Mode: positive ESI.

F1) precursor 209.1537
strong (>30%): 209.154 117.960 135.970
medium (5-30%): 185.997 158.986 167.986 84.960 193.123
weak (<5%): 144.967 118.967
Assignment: Best ion formula, uncertain: C13H21O2+. This spectrum alone may not be enough to confirm it. Some main peaks are unassigned, so the spectrum may be mixed. RT 10.5 min.

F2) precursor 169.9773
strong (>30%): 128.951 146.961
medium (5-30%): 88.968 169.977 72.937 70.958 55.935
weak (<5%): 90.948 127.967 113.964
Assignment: Reads as inorganic or metal-containing ion. RT 10.5 min.

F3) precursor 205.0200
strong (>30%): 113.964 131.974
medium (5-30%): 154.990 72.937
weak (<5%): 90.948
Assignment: Reads as inorganic or metal-containing ion. RT 10.5 min.

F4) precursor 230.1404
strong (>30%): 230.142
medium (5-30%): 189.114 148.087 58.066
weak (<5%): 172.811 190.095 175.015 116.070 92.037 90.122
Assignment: By mass alone: 58.066 C3H8N+. RT 10.5 min.

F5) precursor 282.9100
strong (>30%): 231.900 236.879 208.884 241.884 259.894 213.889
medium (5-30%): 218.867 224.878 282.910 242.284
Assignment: Reads as inorganic or metal-containing ion. RT 10.5 min.

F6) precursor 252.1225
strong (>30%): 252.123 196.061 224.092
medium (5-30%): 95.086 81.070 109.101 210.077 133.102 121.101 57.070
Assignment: [M+H]+ of C13H17NO4; a weak lead is CCOC(=O)c1cc(C(=O)OCC)c(C)nc1C or something close to it. Class: Pyridines and derivatives. RT 10.5 min.
Peaks:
252.123: C13H18NO4+ precursor
224.092: C11H14NO4+
210.077: C10H12NO4+
196.061: C9H10NO4+
133.102: C10H13+
121.101: C9H13+
109.101: C8H13+
95.086: C7H11+
81.070: C6H9+
57.070: C4H9+
Chance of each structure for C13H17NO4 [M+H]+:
40% CCOC(=O)c1cc(C(=O)OCC)c(C)nc1C
8% diethyl 2-ethylpyridine-3,5-dicarboxylate, CCOC(=O)c1cnc(CC)c(C(=O)OCC)c1
52% none of these

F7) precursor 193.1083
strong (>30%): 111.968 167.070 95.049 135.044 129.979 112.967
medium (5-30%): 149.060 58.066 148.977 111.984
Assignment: Best ion formula, uncertain: C9H13N4O+. Another ion of the same compound would help confirm this. Some main peaks are unassigned, so the spectrum may be mixed. RT 10.6 min.

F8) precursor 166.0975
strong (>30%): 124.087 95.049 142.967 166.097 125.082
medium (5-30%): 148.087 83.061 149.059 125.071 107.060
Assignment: Likely formula C8H11N3O ([M+H]+, ion C8H12N3O+). RT 10.6 min.
Peaks:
166.097: C8H12N3O+ precursor
148.087: C8H10N3+
125.071: C6H9N2O+
124.087: C6H10N3+
107.060: C6H7N2+
95.049: C6H7O+
83.061: C4H7N2+

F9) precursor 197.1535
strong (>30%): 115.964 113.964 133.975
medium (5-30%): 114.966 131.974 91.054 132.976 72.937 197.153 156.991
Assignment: Best ion formula, uncertain: C12H21O2+. Some main peaks are unassigned, so the spectrum may be mixed. RT 10.6 min.

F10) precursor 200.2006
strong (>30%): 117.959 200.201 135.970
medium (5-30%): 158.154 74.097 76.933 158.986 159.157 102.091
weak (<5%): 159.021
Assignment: Likely formula C12H25NO ([M+H]+, ion C12H26NO+). Some main peaks are unassigned, so the spectrum may be mixed. RT 10.6 min.

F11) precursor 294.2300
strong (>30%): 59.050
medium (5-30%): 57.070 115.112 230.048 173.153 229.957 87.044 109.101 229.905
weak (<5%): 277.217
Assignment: By mass alone: 115.112 C7H15O+, 87.044 C4H7O2+, 59.050 C3H7O+, 57.070 C4H9+. RT 10.6 min.

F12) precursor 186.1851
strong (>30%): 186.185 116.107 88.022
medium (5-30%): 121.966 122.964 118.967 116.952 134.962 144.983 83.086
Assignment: Best ion formula, uncertain: C11H24NO+. RT 10.6 min.

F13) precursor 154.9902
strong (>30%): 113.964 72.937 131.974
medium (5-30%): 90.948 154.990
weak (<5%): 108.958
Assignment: Reads as inorganic or metal-containing ion. RT 10.6 min.

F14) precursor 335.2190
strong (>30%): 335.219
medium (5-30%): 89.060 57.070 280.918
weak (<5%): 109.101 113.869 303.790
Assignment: Best ion formula, uncertain: C18H32NaO4+. RT 10.6 min.
Peaks:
335.219: C18H32NaO4+ precursor
109.101: C8H13+
57.070: C4H9+
Chance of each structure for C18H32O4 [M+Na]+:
11% CCCCC(C)CC1(CC)OC1C1(CC)OC1CC(=O)OC
4% 3-dodecylidene-4-hydroxy-5-methoxy-5-methyloxolan-2-one, CCCCCCCCCCCC=C1C(=O)OC(C)(OC)C1O
85% none of these

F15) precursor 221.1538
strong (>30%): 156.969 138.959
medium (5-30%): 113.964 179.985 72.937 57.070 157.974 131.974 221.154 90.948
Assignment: Best ion formula, uncertain: C14H21O2+. This spectrum alone may not be enough to confirm it. Some main peaks are unassigned, so the spectrum may be mixed. RT 10.6 min.

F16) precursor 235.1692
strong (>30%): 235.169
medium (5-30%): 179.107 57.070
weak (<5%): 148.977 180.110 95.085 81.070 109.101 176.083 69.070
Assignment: [M+H]+ of C15H22O2; a weak lead is 3,5-Ditert-butyl-4-hydroxybenzaldehyde, CC(C)(C)c1cc(C=O)cc(C(C)(C)C)c1O or something close to it. RT 10.7 min.
Peaks:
235.169: C15H23O2+ precursor
179.107: C11H15O2+
109.101: C8H13+
95.085: C7H11+
81.070: C6H9+
69.070: C5H9+
57.070: C4H9+
Chance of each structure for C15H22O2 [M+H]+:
44% 3,5-Ditert-butyl-4-hydroxybenzaldehyde, CC(C)(C)c1cc(C=O)cc(C(C)(C)C)c1O
6% 3,5-Di-tert-butylsalicylaldehyde, CC(C)(C)c1cc(C=O)c(O)c(C(C)(C)C)c1
50% none of these

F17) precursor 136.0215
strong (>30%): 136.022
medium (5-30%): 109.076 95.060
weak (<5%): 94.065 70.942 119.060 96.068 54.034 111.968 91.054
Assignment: Best ion formula, uncertain: C7H6NS+. This spectrum alone may not be enough to confirm it. RT 10.7 min.

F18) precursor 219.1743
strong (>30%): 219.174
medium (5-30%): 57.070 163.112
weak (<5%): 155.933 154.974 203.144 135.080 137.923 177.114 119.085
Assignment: Likely formula C15H22O ([M+H]+, ion C15H23O+). RT 10.7 min.
Peaks:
219.174: C15H23O+ precursor
163.112: C11H15O+
135.080: C9H11O+
119.085: C9H11+
57.070: C4H9+
Chance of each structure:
28% 3,5-Di-tert-butylbenzaldehyde, CC(C)(C)c1cc(C=O)cc(C(C)(C)C)c1 as [M+H]+
13% C=C1C=C(C(C)(C)C)C(=O)C(C(C)(C)C)=C1 as [M+H]+
3% 3,5-Di-tert-butyl-4-hydroxybenzyl alcohol, CC(C)(C)c1cc(CO)cc(C(C)(C)C)c1O as [M+H-H2O]+
56% none of these

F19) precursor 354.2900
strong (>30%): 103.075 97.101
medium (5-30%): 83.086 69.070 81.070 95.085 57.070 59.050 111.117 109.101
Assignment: By mass alone: 111.117 C8H15+, 109.101 C8H13+, 103.075 C5H11O2+, 97.101 C7H13+, 95.085 C7H11+, 83.086 C6H11+, 81.070 C6H9+, 69.070 C5H9+, 59.050 C3H7O+, 57.070 C4H9+. RT 10.7 min.

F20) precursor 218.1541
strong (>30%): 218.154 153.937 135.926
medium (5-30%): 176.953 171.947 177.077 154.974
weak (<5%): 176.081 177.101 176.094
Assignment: Best ion formula, uncertain: C14H20NO+. This spectrum alone may not be enough to confirm it. RT 10.7 min.

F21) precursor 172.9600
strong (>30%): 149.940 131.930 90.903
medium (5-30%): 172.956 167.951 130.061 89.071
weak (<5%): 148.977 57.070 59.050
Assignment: Reads as inorganic or metal-containing ion. RT 10.7 min.

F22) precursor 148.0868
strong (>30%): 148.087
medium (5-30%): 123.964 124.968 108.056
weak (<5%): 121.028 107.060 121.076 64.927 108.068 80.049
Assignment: Ion formula C8H10N3+; adduct and structure open. RT 10.7 min.

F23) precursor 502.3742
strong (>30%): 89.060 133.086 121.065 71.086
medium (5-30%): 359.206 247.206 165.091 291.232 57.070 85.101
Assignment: [M+NH4]+ of C27H48O7; a weak lead is CCCCCCCCCc1ccc(OCCOCCOCCOCCOCCOCCO)cc1 or something close to it. Class: Benzene and substituted derivatives. RT 10.7 min.
Peaks:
359.206: C18H31O7+
247.206: C17H27O+
165.091: C10H13O2+
121.065: C8H9O+
85.101: C6H13+
71.086: C5H11+
57.070: C4H9+
Chance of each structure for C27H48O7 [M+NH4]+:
21% CCCCCCC(C)(C)c1ccc(OCCOCCOCCOCCOCCOCCO)cc1
14% CCCCCCCCCc1ccc(OCCOCCOCCOCCOCCOCCO)cc1
65% none of these

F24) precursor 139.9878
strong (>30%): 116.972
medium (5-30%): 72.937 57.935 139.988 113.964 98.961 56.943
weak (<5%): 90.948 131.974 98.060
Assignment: Reads as inorganic or metal-containing ion. RT 10.8 min.

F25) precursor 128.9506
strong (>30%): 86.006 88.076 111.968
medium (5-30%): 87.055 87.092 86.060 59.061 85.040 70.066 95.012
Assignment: No annotation. RT 10.8 min.

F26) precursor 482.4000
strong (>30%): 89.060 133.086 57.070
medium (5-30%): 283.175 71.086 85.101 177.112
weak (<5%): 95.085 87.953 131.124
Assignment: By mass alone: 133.086 C6H13O3+, 89.060 C4H9O2+, 85.101 C6H13+, 71.086 C5H11+, 57.070 C4H9+. Often a marker: 133.086 (polyethylene glycol unit), 89.060 (polyethylene glycol unit); isomers are possible. RT 10.8 min.

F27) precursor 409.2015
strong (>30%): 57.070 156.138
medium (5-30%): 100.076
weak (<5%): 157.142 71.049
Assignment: [M+H]+ of C18H36N2O2S3; a weak lead is S-(dibutylcarbamoyldisulfanyl) N,N-dibutylcarbamothioate, CCCCN(CCCC)C(=O)SSSC(=O)N(CCCC)CCCC or something close to it. RT 10.9 min.
Peaks:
156.138: C9H18NO+
100.076: C5H10NO+
57.070: C4H9+
Chance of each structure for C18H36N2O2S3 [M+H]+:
42% S-(dibutylcarbamoyldisulfanyl) N,N-dibutylcarbamothioate, CCCCN(CCCC)C(=O)SSSC(=O)N(CCCC)CCCC
58% none of these

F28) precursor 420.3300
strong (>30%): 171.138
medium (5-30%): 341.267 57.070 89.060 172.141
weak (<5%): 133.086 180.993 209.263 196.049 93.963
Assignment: [M+NH4]+ of C22H42O6; probably Triethylene glycol bis(2-ethylhexanoate), CCCCC(CC)C(=O)OCCOCCOCCOC(=O)C(CC)CCCC or a near isomer. RT 10.9 min.
Peaks:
341.267: C20H37O4+
171.138: C10H19O2+
57.070: C4H9+
Chance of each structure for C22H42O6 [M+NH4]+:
42% Triethylene glycol bis(2-ethylhexanoate), CCCCC(CC)C(=O)OCCOCCOCCOC(=O)C(CC)CCCC
58% none of these

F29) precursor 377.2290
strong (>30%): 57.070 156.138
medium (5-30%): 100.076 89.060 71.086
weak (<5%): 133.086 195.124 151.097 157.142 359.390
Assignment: Tentative formulas, best first: C17H33N2O7+ 0.51. If C17H33N2O7+: main product ions: 156.138 C9H18NO+, 133.086 C6H13O3+, 100.076 C5H10NO+, 89.060 C4H9O2+, 71.086 C5H11+, 57.070 C4H9+. RT 10.9 min.

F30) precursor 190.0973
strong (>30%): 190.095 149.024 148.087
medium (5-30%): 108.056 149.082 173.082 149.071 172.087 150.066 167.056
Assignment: Mass differences fit H2O to 172.087, C2H2O to 148.087. By mass alone: 148.087 C8H10N3+, 108.056 C5H6N3+. RT 10.9 min.

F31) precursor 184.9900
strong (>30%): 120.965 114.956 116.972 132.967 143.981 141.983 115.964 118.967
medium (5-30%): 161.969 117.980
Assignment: Reads as inorganic or metal-containing ion. RT 10.9 min.

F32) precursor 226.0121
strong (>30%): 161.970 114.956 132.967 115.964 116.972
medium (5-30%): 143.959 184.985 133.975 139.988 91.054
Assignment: Reads as inorganic or metal-containing ion. RT 10.9 min.

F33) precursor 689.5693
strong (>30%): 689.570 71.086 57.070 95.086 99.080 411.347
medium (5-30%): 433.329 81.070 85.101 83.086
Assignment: Best ion formula, uncertain: C41H78NaO6+. RT 10.9 min.
Peaks:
689.570: C41H78NaO6+ precursor
433.329: C25H46NaO4+
411.347: C25H47O4+
99.080: C6H11O+
95.086: C7H11+
85.101: C6H13+
83.086: C6H11+
81.070: C6H9+
71.086: C5H11+
57.070: C4H9+

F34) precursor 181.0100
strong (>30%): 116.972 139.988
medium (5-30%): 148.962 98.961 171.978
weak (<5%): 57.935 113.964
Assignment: Reads as inorganic or metal-containing ion. RT 10.9 min.

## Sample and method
MS platform: Q Exactive
Sample: run type: blank; method: C18 RP-UHPLC positive, Q Exactive
Project: cheese cultures - Jan 2018
Tags: cheese, bacteria, fungi, untargeted
